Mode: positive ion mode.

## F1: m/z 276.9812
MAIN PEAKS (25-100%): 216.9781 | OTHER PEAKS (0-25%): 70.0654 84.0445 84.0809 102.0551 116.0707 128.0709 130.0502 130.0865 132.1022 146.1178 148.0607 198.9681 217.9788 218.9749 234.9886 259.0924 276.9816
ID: Not annotated. Retention time: 0.3 min.

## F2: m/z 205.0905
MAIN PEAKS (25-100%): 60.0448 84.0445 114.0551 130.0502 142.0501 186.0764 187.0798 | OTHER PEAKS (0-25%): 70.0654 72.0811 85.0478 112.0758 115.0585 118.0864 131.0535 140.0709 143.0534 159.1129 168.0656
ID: C8H14NO5+; most likely C8H13NO5 as [M+H]+. No structure assigned. The selected precursor is its M+1 isotope peak. Retention time: 0.3 min.

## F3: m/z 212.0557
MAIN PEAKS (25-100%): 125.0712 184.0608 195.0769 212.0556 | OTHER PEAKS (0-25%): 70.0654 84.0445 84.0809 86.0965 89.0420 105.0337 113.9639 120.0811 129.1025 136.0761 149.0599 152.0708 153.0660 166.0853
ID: Neutral losses: CO to 184.0608. By mass alone: 152.0708 C8H10NO2+, 136.0761 C8H10NO+, 84.0445 C4H6NO+, 70.0654 C4H8N+. Retention time: 0.4 min.

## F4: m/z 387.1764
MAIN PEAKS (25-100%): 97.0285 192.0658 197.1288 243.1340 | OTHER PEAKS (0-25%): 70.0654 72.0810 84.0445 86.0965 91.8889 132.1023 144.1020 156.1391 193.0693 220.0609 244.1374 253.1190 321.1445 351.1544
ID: Ion formula probably C17H27N2O8+. Retention time: 1.6 min.
Peak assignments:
70.0654 C4H8N+
72.0810 C4H10N+
84.0445 C4H6NO+
86.0965 C5H12N+
97.0285 C5H5O2+
132.1023 C6H14NO2+
144.1020 C7H14NO2+
156.1391 C9H18NO+
192.0658 C10H10NO3+
197.1288 C10H17N2O2+
243.1340 C11H19N2O4+
253.1190 C12H17N2O4+
321.1445 C16H21N2O5+
351.1544 C17H23N2O6+

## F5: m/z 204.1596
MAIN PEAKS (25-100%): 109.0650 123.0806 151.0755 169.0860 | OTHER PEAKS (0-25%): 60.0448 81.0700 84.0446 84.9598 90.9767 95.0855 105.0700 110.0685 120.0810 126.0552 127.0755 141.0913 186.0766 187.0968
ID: C10H22NO3+; most likely C10H18O3 as [M+NH4]+. No structure assigned. Retention time: 1.7 min.
Peak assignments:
81.0700 C6H9+
95.0855 C7H11+
105.0700 C8H9+
109.0650 C7H9O+
123.0806 C8H11O+
127.0755 C7H11O2+
141.0913 C8H13O2+

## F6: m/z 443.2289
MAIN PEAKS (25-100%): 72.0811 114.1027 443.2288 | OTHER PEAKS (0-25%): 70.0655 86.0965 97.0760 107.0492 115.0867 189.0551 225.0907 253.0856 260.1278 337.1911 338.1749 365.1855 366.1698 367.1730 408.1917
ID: Ion formula probably C23H31N4O5+. Retention time: 2.6 min.
Peak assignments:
70.0655 C4H8N+
72.0811 C4H10N+
86.0965 C5H12N+
97.0760 C5H9N2+
107.0492 C7H7O+
114.1027 C5H12N3+
115.0867 C5H11N2O+
189.0551 C11H9O3+
225.0907 C15H13O2+
253.0856 C16H13O3+
260.1278 C15H18NO3+
337.1911 C21H25N2O2+
338.1749 C21H24NO3+
365.1855 C22H25N2O3+
366.1698 C22H24NO4+
408.1917 C23H26N3O4+
443.2288 C23H31N4O5+ (precursor)

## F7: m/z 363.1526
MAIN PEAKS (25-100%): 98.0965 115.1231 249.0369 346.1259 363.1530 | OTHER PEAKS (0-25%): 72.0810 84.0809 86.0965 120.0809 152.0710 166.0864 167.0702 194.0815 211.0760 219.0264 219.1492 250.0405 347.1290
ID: Neutral losses: NH3 to 346.1259. By mass alone: 166.0864 C9H12NO2+, 152.0710 C8H10NO2+, 120.0809 C8H10N+, 115.1231 C6H15N2+, 98.0965 C6H12N+, 86.0965 C5H12N+, 84.0809 C5H10N+, 72.0810 C4H10N+. Ranked ion formulas (unconfirmed): C16H24N2NaO6+ (score 0.39, explains 88%). Retention time: 2.7 min.

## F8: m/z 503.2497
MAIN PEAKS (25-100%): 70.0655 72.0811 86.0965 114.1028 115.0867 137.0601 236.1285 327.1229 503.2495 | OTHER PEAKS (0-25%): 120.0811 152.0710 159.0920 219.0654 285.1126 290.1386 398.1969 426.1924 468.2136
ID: Neutral losses: H2O + NH3 to 468.2136. By mass alone: 159.0920 C10H11N2+, 152.0710 C8H10NO2+, 137.0601 C8H9O2+, 120.0811 C8H10N+, 115.0867 C5H11N2O+, 114.1028 C5H12N3+, 86.0965 C5H12N+, 72.0811 C4H10N+, 70.0655 C4H8N+. Ranked ion formulas (unconfirmed): C25H35N4O7+ (score 0.25, explains 100%). Retention time: 2.8 min.

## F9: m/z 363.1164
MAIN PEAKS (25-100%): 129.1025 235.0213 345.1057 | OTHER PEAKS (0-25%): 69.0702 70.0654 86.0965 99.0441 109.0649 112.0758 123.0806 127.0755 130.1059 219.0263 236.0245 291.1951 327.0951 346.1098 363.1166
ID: Ion formula probably C15H18F3N2O5+. Retention time: 3.0 min.
Peak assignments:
112.0758 C6H10NO+
129.1025 C6H13N2O+
345.1057 C15H16F3N2O4+
363.1166 C15H18F3N2O5+ (precursor)

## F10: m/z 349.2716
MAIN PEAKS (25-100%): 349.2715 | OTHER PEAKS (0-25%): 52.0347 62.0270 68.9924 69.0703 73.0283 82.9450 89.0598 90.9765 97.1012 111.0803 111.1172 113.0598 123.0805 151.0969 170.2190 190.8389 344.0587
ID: Ion formula probably C20H38NaO3+. Another ion of the same compound would help confirm this. Retention time: 4.9 min.
Peak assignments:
69.0703 C5H9+
73.0283 C3H5O2+
97.1012 C7H13+
111.0803 C7H11O+
111.1172 C8H15+
113.0598 C6H9O2+
123.0805 C8H11O+
349.2715 C20H38NaO3+ (precursor)

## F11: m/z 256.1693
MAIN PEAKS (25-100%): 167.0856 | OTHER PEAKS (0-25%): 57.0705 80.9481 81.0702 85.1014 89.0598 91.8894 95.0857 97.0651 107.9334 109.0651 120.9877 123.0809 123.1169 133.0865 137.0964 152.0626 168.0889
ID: Composition C17H22NO+; not identified further. This scan alone may not settle the call. Retention time: 6.6 min.
Peak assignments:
95.0857 C7H11+
137.0964 C9H13O+
167.0856 C13H11+
